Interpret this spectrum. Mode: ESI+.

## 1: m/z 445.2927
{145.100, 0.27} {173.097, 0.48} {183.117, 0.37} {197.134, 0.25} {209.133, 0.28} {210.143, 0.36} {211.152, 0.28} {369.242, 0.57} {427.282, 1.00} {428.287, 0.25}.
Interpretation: Ion formula probably C27H41O5+. A better scan would help confirm this. RT = 5.4 min.
Annotated peaks: m/z 145.100 C11H13+; m/z 183.117 C14H15+; m/z 197.134 C15H17+; m/z 209.133 C16H17+; m/z 369.242 C24H33O3+ (loss of C3H8O2); m/z 427.282 C27H39O4+ (loss of H2O)

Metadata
Source given for the study: animalia
Acquired on: maXis
Preparation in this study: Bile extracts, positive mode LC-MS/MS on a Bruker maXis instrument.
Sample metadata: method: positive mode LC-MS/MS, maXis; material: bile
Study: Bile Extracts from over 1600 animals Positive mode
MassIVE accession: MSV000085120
